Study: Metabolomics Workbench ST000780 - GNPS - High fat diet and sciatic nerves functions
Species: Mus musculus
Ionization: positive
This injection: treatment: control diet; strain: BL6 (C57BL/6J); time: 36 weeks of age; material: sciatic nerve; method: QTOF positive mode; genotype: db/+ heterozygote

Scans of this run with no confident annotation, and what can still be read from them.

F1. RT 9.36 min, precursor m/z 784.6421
184.0726 10 C10H11NNaO+
264.2679 19
321.2086 3
395.3511 9
504.3446 9 C28H49NaO6+•
575.5151 3 C39H68NaO+
586.5986 3
590.4513 22
600.4456 4
604.6012 24
622.6063 5
643.5842 6
696.5786 5
702.6353 5
724.5309 3
725.4955 6
766.6517 57
784.6481 100 C47H87NNaO6+ (precursor)
Call: Ion formula C47H87NNaO6+; adduct and structure open. This ion alone may not settle the call. Estimated probability 0.98.

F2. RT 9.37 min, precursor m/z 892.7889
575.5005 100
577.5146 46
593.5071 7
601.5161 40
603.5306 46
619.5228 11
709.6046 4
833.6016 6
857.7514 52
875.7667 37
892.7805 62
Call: Mass differences fit NH3 to 875.7667, H2O + NH3 to 857.7514.

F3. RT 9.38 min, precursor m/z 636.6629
268.3000 27 C18H38N+
286.3112 5 C18H40NO+
368.3888 9 C24H50NO+
618.6526 34 C42H84NO+ (loss of H2O)
636.6641 100 C42H86NO2+ (precursor)
Call: Tentatively N-[(2S,3R)-3-hydroxyoctadecan-2-yl]tetracosanamide, CCCCCCCCCCCCCCCCCCCCCCCC(=O)NC(C)C(O)CCCCCCCCCCCCCCC or a related isomer (C42H85NO2, [M+H]+). Estimated probability 0.53.
Structure candidates for C42H85NO2 [M+H]+, most likely first: N-[(2S,3R)-3-hydroxyoctadecan-2-yl]tetracosanamide, CCCCCCCCCCCCCCCCCCCCCCCC(=O)NC(C)C(O)CCCCCCCCCCCCCCC, p=0.53; N-(1-hydroxyoctadecan-2-yl)tetracosanamide, CCCCCCCCCCCCCCCCCCCCCCCC(=O)NC(CO)CCCCCCCCCCCCCCCC, p=0.05; none of these, p=0.42

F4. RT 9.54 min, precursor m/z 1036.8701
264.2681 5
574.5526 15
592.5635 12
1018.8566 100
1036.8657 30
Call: Likely formula C62H117NO10 ([M+H]+, ion C62H118NO10+).

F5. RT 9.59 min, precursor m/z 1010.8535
264.2671 5 C18H34N+
574.5541 12 C38H72NO2+
592.5611 8
602.5872 4 C40H76NO2+
711.5928 5
816.6736 11
992.8431 100 C60H114NO9+ (loss of H2O)
1010.8466 39
Call: Tentatively CCCCCCCCCCCC=CC(O)C(COC1OC(CO)C(O)C(O)C1OC(=O)CCCCCCCCCCCCCCC)NC(=O)C(O)CCCCCCCCCCCCCCCCCCCC or a related isomer (C60H115NO10, [M+H]+). Likely class: Sphingolipids. Estimated probability 0.53.
Structure candidates for C60H115NO10 [M+H]+, most likely first: CCCCCCCCCCCCCC=CC(O)C(COC1OC(CO)C(O)C(O)C1OC(=O)CCCCCCCCCCCCCCC)NC(=O)C(O)CCCCCCCCCCCCCCCCCC, p=0.27; CCCCCCCCCCCC=CC(O)C(COC1OC(CO)C(O)C(O)C1OC(=O)CCCCCCCCCCCCCCC)NC(=O)C(O)CCCCCCCCCCCCCCCCCCCC, p=0.03; none of these, p=0.70

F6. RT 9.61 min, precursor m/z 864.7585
519.4423 4 C33H59O4+
549.4835 8
551.5009 6 C35H67O4+
565.4799 25 C35H65O5+
577.5159 38 C37H69O4+
591.4955 72 C37H67O5+
593.5109 6 C37H69O5+
847.7297 13
864.7597 100 C53H102NO7+ (precursor)
Call: Ion formula probably C53H102NO7+.

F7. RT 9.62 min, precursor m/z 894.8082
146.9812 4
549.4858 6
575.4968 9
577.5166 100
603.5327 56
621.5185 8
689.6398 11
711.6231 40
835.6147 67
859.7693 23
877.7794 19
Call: Ion formula probably C55H108NO7+.

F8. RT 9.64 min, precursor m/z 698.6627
341.3054 13 C21H41O3+
397.3673 16 C25H49O3+
663.6245 100 C43H83O4+ (loss of H2O + NH3)
698.6646 9 C43H88NO5+ (precursor)
Call: Ion formula probably C43H88NO5+.

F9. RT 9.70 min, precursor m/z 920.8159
465.3578 4 C28H49O5+
491.3728 6 C30H51O5+
493.3868 6
575.5007 21 C37H67O4+
577.5123 6
601.5178 8
603.5315 100 C39H71O4+
605.5450 5
621.5357 5
735.6356 4
757.6287 5
775.6650 9
885.7838 22
903.7942 12
Call: Ion formula probably C57H110NO7+.

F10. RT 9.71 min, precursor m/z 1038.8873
239.2361 6 C16H31O+
383.2784 5 C22H39O5+
401.2889 12 C22H41O6+
577.5161 6 C37H69O4+
594.5789 6 C38H76NO3+
602.5834 11 C40H76NO2+
612.5879 12 C42H76O2+•
620.5951 29 C40H78NO3+
638.6042 11 C40H80NO4+
640.6205 6 C40H82NO4+
844.6742 4
1020.8732 100 C62H118NO9+ (loss of H2O)
1038.8743 57
Call: Likely formula C62H119NO10 ([M+H]+, ion C62H120NO10+). Estimated probability 0.96.
Structure candidates for C62H119NO10 [M+H]+, most likely first: CCCCCCCCCCCCCC=CC(O)C(COC1OC(CO)C(O)C(O)C1OC(=O)CCCCCCCCCCCCCCC)NC(=O)C(O)CCCCCCCCCCCCCCCCCCCC, p=0.08; CCCCCCCCCCCC=CC(O)C(COC1OC(CO)C(O)C(O)C1OC(=O)CCCCCCCCCCCCCCC)NC(=O)C(O)CCCCCCCCCCCCCCCCCCCCCC, p=0.05; none of these, p=0.87

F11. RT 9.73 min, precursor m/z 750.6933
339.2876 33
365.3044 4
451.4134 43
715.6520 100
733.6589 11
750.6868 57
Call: Candidate ion formulas, none certain: C47H92NO5+, score 0.72. The first would be C47H88O5 as [M+NH4]+. Under C47H92NO5+: fragment formulas: 451.4134 C29H55O3+, 365.3044 C23H41O3+, 339.2876 C21H39O3+. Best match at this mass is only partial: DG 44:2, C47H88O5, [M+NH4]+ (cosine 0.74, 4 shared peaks).

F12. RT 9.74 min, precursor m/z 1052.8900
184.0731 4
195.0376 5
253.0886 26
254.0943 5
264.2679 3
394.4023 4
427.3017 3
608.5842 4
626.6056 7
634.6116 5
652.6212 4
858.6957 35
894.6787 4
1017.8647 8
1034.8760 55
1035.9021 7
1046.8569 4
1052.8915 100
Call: Ion formula probably C63H120NO10+. The selected precursor is its M+2 isotope peak. Estimated probability 0.58.

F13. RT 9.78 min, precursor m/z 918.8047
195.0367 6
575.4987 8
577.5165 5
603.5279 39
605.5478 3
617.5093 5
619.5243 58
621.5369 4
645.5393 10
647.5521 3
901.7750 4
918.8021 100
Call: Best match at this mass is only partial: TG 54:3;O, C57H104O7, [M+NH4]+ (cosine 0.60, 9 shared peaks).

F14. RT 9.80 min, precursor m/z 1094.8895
184.0728 5 C10H11NNaO+
900.7354 85 C55H98NO8+
1059.8927 10
1076.9133 6
1077.9115 5
1094.8843 100 C66H121NNaO9+ (precursor)
Call: Probably HexCer 60:5;O3, C66H121NO9, as [M+Na]+. This ion alone may not settle the call. Estimated probability 0.86.

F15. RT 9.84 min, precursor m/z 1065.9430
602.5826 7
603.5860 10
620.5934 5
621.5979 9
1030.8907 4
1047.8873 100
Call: Ion formula probably C64H125N2O9+. This ion alone may not settle the call. Some main peaks are unassigned, so the spectrum may be mixed.

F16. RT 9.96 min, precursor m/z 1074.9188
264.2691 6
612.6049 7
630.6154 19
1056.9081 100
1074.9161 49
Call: Likely formula C66H123NO9 ([M+H]+, ion C66H124NO9+).

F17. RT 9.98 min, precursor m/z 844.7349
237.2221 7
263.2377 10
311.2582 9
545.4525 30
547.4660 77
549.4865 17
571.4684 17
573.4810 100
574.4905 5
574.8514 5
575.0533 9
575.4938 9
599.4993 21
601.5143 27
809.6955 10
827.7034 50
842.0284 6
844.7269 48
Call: Ion formula C53H98NO6+; adduct and structure open.

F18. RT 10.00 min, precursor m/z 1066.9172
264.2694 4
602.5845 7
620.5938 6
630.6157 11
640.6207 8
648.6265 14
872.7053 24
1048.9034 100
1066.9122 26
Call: Ion formula C64H124NO10+; adduct and structure open.

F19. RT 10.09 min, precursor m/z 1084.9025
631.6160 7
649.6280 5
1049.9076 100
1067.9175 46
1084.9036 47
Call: Ion formula C65H123NNaO9+; adduct and structure open. This ion alone may not settle the call. Some main peaks are unassigned, so the spectrum may be mixed.

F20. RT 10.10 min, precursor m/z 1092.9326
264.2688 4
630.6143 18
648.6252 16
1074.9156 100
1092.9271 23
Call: Ion formula C66H126NO10+; adduct and structure open.

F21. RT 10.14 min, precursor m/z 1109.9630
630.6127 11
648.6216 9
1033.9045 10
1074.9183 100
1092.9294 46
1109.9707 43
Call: Likely formula C66H125NO10 ([M+NH4]+, ion C66H129N2O10+).

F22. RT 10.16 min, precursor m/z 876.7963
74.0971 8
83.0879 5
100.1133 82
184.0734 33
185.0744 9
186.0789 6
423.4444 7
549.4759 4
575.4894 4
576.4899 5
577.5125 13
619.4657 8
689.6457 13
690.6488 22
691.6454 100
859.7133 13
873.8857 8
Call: Small ions: 100.1133 C6H14N+, 74.0971 C4H12N+.

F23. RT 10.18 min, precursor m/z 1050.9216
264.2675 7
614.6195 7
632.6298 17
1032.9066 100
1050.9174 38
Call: Ion formula C64H124NO9+; adduct and structure open. This scan alone may not settle the call.

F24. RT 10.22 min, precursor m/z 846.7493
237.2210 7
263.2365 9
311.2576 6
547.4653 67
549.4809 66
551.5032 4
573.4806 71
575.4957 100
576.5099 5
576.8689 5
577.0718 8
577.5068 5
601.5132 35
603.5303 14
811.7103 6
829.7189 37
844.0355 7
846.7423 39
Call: Ion formula C53H100NO6+; adduct and structure open.

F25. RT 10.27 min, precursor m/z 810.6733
264.2663 38
510.4622 14
524.4734 11
535.4719 22 C34H63O4+
536.4728 76
537.4765 100
538.4893 52
539.4906 55
549.4832 17
550.4888 60
551.4897 82
564.5018 20 C35H66NO4+
565.5085 27
618.6138 11 C41H80NO2+
630.6136 68 C46H78+•
632.6329 12 C42H82NO2+
648.6248 24 C42H82NO3+
792.6664 11 C48H90NO7+ (loss of H2O)
Call: Likely formula C48H91NO8 ([M+H]+, ion C48H92NO8+). Estimated probability 0.87.
